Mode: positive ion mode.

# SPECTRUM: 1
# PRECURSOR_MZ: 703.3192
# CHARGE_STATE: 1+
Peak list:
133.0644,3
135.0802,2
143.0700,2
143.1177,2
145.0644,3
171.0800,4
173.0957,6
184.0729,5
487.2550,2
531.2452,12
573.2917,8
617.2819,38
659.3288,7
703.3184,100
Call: Losses from the precursor: CO2 to 659.3288. Small ions: 143.0700 C7H11O3+. Retention time: 6.0 min.

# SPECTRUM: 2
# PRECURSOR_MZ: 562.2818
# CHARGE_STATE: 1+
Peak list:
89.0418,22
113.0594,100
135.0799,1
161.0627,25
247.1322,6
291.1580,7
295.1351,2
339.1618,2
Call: Tentative formulas, best first: C30H44NO7S+ (100% of fragment height). Top candidate: [M+H]+ of C30H43NO7S. If C30H44NO7S+: main product ions: 291.1580 C17H23O4+, 247.1322 C15H19O3+, 161.0627 C7H13O2S+, 113.0594 C6H9O2+, 89.0418 C4H9S+. Retention time: 6.2 min.

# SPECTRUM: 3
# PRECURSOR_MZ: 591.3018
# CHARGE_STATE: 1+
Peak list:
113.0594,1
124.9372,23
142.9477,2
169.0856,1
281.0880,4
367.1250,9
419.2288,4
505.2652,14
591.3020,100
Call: Tentative formulas, best first: C29H53O6P2S+ (100% of fragment height). Retention time: 6.4 min.

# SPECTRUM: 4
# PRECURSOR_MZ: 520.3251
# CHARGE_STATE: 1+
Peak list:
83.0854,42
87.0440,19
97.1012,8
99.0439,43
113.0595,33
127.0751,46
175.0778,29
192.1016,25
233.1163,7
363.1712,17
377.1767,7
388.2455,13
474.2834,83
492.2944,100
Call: Losses from the precursor: C2H4 to 492.2944, C2H6O to 474.2834. Tentative formulas, best first: C29H46NO7+ (78% of fragment height). If C29H46NO7+: main product ions: 492.2944 C27H42NO7+, 474.2834 C27H40NO6+, 233.1163 C14H17O3+, 192.1016 C11H14NO2+, 127.0751 C7H11O2+, 113.0595 C6H9O2+, 99.0439 C5H7O2+, 97.1012 C7H13+, 87.0440 C4H7O2+, 83.0854 C6H11+. Retention time: 6.5 min.

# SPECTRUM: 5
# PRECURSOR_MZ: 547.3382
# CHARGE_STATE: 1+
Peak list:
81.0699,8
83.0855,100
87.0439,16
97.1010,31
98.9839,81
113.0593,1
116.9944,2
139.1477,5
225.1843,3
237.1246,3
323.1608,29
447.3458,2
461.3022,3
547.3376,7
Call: Likely formula C28H51O8P ([M+H]+, ion C28H52O8P+). Likely class: Organic phosphoric acids and derivatives. Estimated probability 0.89. Retention time: 6.5 min.
Ranked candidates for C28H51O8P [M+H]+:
  C=C(C)C(=O)OCCCCCCCCCCOP(=O)(O)OCCCCCCCCCCOC(=O)C(=C)C 48%
  CC=CC(=O)OCCCCCCCCCCOP(=O)(O)OCCCCCCCCCCOC(=O)C=CC 17%
  other 35%
Annotated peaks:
  81.0699: C6H9+
  83.0855: C6H11+
  87.0439: C4H7O2+
  97.1010: C7H13+
  98.9839: H4O4P+
  139.1477: C10H19+
  323.1608: C14H28O6P+
  547.3376: C28H52O8P+ precursor

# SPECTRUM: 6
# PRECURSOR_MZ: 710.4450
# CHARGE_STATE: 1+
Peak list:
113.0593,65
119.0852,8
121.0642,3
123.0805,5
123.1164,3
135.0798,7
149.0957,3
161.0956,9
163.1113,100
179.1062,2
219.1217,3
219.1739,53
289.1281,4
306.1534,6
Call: Tentative formulas, best first: C38H64NO11+ (100% of fragment height). If C38H64NO11+: fragment formulas: 306.1534 C13H24NO7+, 219.1739 C15H23O+, 163.1113 C11H15O+, 161.0956 C11H13O+, 135.0798 C9H11O+, 123.0805 C8H11O+, 119.0852 C9H11+, 113.0593 C6H9O2+. Retention time: 6.6 min.

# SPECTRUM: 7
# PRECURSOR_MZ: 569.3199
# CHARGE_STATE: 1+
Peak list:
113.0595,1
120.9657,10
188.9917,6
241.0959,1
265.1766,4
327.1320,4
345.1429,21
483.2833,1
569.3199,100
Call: [M+Na]+ of C28H51O8P; a weak lead is C=C(C)C(=O)OCCCCCCCCCCOP(=O)(O)OCCCCCCCCCCOC(=O)C(=C)C or something close to it. Estimated probability 0.52. Retention time: 6.7 min.
Ranked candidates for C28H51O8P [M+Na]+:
  C=C(C)C(=O)OCCCCCCCCCCOP(=O)(O)OCCCCCCCCCCOC(=O)C(=C)C 40%
  CC=CC(=O)OCCCCCCCCCCOP(=O)(O)OCCCCCCCCCCOC(=O)C=CC 4%
  C=C(C)C(=O)OC(CCCCCCCC)COP(=O)(O)OCC(CCCCCCCC)OC(=O)C(=C)C 4%
  other 52%
Annotated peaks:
  113.0595: C6H9O2+
  188.9917: C4H7NaO5P+
  265.1766: C14H26NaO3+
  327.1320: C14H25NaO5P+
  345.1429: C14H27NaO6P+
  483.2833: C24H45NaO6P+ (loss of C4H6O2)
  569.3199: C28H51NaO8P+ precursor

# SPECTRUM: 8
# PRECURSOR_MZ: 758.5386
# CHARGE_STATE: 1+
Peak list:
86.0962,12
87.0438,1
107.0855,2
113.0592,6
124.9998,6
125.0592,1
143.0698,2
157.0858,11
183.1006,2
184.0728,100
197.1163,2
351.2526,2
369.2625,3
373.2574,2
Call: Small ions: 157.0858 C8H13O3+, 86.0962 C5H12N+. Retention time: 6.7 min.

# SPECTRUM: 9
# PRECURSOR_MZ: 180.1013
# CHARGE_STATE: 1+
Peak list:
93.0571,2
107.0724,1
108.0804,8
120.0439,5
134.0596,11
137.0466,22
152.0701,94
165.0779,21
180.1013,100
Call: [M+H]+ of C10H13NO2; best candidate, uncertain: ethyl 4-(methylamino)benzoate, CCOC(=O)c1ccc(NC)cc1. Likely class: Benzene and substituted derivatives. Estimated probability 0.54. Retention time: 6.8 min.
Ranked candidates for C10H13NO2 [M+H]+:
  ethyl 4-(methylamino)benzoate, CCOC(=O)c1ccc(NC)cc1 54%
  other 46%
Annotated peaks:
  108.0804: C7H10N+ (loss of C3H4O2)
  120.0439: C7H6NO+ (loss of C3H8O)
  134.0596: C8H8NO+ (loss of C2H6O)
  137.0466: C7H7NO2+•
  152.0701: C8H10NO2+ (loss of C2H4)
  165.0779: C9H11NO2+•
  180.1013: C10H14NO2+ precursor

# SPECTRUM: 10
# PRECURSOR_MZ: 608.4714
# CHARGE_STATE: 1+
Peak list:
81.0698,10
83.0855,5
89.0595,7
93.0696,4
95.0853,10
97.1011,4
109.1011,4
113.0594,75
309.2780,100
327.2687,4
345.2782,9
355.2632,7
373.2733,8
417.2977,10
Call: Likely formula C32H62O9 ([M+NH4]+, ion C32H66NO9+). Likely class: Fatty Acyls. A better scan would help confirm this. Estimated probability 0.92. Retention time: 6.8 min.
Ranked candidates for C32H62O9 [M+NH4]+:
  CCCCCCCCC=CCCCCCCCC(=O)OCCOCCOCCOCCOCCOCCOCCO (in silico) 19%
  other 81%
Annotated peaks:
  81.0698: C6H9+
  83.0855: C6H11+
  95.0853: C7H11+
  113.0594: C6H9O2+
  309.2780: C20H37O2+
  327.2687: C23H35O+

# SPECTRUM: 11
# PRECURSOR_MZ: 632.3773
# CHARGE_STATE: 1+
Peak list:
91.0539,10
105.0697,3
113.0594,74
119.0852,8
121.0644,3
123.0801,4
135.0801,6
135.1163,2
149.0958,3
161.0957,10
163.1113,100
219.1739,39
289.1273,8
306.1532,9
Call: Ion formula probably C35H54NO9+. Estimated probability 0.64. Retention time: 7.0 min.
Annotated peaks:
  91.0539: C7H7+
  113.0594: C6H9O2+
  119.0852: C9H11+
  123.0801: C8H11O+
  135.0801: C9H11O+
  161.0957: C11H13O+
  163.1113: C11H15O+
  219.1739: C15H23O+
  289.1273: C13H21O7+
  306.1532: C13H24NO7+

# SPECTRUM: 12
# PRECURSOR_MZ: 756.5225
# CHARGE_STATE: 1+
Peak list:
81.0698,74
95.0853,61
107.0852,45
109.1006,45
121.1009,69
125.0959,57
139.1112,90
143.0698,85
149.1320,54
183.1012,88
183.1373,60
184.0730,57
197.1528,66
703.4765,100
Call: Tentative formulas, best first: C41H74NO11+ (100% of fragment height). If C41H74NO11+: fragments: 703.4765 C41H67O9+, 197.1528 C12H21O2+, 183.1373 C11H19O2+, 183.1012 C10H15O3+, 149.1320 C11H17+, 143.0698 C7H11O3+, 139.1112 C9H15O+, 125.0959 C8H13O+, 121.1009 C9H13+, 109.1006 C8H13+, 107.0852 C8H11+, 95.0853 C7H11+, 81.0698 C6H9+. Retention time: 7.1 min.

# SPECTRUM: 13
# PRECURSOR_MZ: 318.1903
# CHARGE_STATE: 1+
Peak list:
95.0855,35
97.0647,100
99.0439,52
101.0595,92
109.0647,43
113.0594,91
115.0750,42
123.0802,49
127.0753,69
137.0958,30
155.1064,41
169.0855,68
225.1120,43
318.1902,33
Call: Likely formula C15H24O6 ([M+NH4]+, ion C15H28NO6+). Estimated probability 0.88. Retention time: 7.2 min.
Annotated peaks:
  95.0855: C7H11+
  97.0647: C6H9O+
  99.0439: C5H7O2+
  101.0595: C5H9O2+
  109.0647: C7H9O+
  113.0594: C6H9O2+
  115.0750: C6H11O2+
  123.0802: C8H11O+
  127.0753: C7H11O2+
  137.0958: C9H13O+
  155.1064: C9H15O2+
  169.0855: C9H13O3+
  225.1120: C12H17O4+ (loss of C3H11NO2)
  318.1902: C15H28NO6+ precursor

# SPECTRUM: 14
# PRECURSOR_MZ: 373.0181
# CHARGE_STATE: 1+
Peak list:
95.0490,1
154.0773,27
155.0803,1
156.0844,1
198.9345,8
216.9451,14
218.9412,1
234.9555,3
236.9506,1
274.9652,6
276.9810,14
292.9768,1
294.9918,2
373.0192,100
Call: Reads as inorganic or metal-containing ion. Estimated probability 0.80. Retention time: 7.6 min.

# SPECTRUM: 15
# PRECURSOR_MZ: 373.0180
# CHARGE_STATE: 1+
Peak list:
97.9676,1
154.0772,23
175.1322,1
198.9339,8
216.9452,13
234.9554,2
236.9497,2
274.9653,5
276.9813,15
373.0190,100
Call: Reads as inorganic or metal-containing ion. Estimated probability 0.80. Retention time: 8.7 min.

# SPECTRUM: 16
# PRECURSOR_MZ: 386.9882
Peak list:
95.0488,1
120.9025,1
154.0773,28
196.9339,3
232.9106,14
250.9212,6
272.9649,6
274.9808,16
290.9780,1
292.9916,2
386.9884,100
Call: Reads as inorganic or metal-containing ion. Estimated probability 0.80. Retention time: 9.7 min.

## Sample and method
Sample origin: Homo sapiens
MS platform: Q Exactive
Sample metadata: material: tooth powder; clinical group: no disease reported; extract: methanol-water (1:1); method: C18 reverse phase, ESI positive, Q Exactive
Study: phase2 1000 teeth
